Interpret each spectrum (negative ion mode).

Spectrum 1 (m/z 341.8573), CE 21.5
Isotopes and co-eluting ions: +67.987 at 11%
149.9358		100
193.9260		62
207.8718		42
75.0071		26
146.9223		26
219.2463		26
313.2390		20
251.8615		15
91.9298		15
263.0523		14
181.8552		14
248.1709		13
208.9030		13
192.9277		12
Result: Likely inorganic or metal-containing ion. RT 1385 s.

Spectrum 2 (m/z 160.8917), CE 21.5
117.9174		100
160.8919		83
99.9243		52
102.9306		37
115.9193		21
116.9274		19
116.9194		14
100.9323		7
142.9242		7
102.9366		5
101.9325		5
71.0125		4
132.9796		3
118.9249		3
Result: Likely inorganic or metal-containing ion. The spectrum may be mixed. RT 1385 s.

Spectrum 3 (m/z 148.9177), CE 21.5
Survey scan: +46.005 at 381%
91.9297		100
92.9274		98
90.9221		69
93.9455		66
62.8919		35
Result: Likely inorganic or metal-containing ion. RT 1385 s.

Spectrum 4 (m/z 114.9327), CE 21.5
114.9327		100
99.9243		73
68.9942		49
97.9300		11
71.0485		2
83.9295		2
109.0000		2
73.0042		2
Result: Likely inorganic or metal-containing ion. A better scan would help confirm this. The spectrum may be mixed. RT 1386 s.

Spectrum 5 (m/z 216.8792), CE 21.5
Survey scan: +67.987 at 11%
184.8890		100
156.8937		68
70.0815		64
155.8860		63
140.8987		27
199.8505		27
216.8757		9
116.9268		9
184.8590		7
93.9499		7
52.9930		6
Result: Likely inorganic or metal-containing ion. RT 1386 s.

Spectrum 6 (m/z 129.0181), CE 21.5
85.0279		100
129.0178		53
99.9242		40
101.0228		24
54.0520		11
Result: Likely inorganic or metal-containing ion. A better scan would help confirm this. The spectrum may be mixed. RT 1386 s.

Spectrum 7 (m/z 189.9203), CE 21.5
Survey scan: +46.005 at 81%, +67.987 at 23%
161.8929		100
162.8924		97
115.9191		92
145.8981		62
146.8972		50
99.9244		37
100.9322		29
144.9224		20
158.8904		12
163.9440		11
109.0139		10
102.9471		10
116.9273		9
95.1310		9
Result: Likely inorganic or metal-containing ion. RT 1386 s.

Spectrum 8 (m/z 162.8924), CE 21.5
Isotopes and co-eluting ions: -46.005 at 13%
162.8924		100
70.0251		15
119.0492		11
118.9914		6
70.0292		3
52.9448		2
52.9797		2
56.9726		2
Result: Likely inorganic or metal-containing ion. A better scan would help confirm this. RT 1386 s.

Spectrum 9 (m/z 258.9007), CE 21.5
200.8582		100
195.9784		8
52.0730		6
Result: Likely inorganic or metal-containing ion. A better scan would help confirm this. RT 1387 s.

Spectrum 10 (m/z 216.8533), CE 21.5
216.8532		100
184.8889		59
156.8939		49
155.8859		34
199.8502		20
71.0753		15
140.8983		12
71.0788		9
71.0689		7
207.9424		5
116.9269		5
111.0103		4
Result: Likely inorganic or metal-containing ion. The spectrum may be mixed. RT 1387 s.

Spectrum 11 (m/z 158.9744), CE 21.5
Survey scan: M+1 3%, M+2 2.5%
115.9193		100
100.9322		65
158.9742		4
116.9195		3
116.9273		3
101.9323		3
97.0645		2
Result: Likely inorganic or metal-containing ion. RT 1387 s.

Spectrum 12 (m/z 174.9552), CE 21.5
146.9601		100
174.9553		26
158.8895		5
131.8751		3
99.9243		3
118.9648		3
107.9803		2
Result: Likely inorganic or metal-containing ion. RT 1388 s.

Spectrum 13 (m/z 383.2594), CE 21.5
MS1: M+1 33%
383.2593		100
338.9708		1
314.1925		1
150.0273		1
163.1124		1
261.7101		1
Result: Composition C25H35O3-; not identified further. A better scan would help confirm this. RT 1388 s.

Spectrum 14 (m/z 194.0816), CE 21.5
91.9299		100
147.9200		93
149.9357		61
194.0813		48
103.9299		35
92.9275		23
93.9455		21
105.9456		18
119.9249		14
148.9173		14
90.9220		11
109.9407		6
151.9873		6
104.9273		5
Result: Likely inorganic or metal-containing ion. The spectrum may be mixed. RT 1388 s.

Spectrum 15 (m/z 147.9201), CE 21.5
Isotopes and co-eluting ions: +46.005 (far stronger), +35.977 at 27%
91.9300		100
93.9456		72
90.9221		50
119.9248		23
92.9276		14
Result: Likely inorganic or metal-containing ion. RT 1388 s.

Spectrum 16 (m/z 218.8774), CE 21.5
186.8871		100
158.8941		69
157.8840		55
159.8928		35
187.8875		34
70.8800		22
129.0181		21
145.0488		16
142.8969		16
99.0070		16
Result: Likely inorganic or metal-containing ion. RT 1388 s.

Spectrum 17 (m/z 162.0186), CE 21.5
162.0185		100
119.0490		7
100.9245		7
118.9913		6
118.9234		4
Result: Likely inorganic or metal-containing ion. A better scan would help confirm this. RT 1388 s.

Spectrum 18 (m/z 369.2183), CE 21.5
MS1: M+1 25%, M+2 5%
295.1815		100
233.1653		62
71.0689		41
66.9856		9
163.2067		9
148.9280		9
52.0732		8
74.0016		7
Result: Ion formula probably C22H29N2O3-. A better scan would help confirm this. RT 1389 s.
Peak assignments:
  295.1815 C19H23N2O-
  233.1653 C14H21N2O-

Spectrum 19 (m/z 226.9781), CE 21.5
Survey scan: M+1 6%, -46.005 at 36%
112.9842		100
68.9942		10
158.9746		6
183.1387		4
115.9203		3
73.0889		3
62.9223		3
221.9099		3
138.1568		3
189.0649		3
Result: Likely inorganic or metal-containing ion. RT 1389 s.

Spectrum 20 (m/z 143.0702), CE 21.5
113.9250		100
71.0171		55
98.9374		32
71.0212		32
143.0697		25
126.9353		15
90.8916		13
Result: Likely inorganic or metal-containing ion. The spectrum may be mixed. RT 1389 s.

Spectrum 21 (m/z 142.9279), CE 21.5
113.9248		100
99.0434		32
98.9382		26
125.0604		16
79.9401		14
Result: Likely inorganic or metal-containing ion. The spectrum may be mixed. RT 1390 s.

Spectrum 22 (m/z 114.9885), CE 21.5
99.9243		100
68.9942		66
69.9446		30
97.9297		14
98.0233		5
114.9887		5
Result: Likely inorganic or metal-containing ion. The spectrum may be mixed. RT 1390 s.

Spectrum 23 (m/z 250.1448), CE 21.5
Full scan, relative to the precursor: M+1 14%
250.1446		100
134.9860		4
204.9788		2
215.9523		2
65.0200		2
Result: Likely inorganic or metal-containing ion. A better scan would help confirm this. RT 1390 s.

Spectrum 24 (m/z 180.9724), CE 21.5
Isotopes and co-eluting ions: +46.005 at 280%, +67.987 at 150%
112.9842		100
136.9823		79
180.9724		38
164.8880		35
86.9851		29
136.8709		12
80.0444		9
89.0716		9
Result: Likely inorganic or metal-containing ion. RT 1390 s.

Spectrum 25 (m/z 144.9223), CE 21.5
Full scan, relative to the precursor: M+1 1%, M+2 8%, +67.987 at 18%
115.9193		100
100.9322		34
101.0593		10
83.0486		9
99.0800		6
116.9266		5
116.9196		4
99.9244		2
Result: Likely inorganic or metal-containing ion. RT 1391 s.

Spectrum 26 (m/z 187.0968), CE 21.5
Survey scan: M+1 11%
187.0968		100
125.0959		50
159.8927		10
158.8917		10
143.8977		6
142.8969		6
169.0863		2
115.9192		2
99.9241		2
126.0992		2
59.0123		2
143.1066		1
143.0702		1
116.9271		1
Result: Likely inorganic or metal-containing ion. A better scan would help confirm this. RT 1391 s.

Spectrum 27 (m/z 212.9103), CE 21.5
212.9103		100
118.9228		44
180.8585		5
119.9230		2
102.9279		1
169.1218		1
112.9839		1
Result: Likely inorganic or metal-containing ion. RT 1391 s.

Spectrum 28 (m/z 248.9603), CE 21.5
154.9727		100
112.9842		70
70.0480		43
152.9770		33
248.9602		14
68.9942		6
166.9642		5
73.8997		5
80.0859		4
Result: Likely inorganic or metal-containing ion. RT 1391 s.

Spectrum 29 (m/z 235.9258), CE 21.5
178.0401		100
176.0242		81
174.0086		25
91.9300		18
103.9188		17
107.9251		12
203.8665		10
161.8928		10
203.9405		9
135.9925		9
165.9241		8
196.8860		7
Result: Likely inorganic or metal-containing ion. A better scan would help confirm this. The spectrum may be mixed. RT 1392 s.

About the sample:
Organism: Solanum lycopersicum
Mass spectrometer: Thermo Q Exactive Plus Orbitrap
Study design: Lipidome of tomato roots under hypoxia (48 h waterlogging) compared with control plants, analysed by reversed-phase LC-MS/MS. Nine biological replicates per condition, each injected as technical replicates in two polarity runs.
Sample: material: roots; extract: isopropanol/chloroform/methanol lipid extraction; treatment: control (no waterlogging); method: C30 reversed phase, negative mode; strain: Moneymaker
Data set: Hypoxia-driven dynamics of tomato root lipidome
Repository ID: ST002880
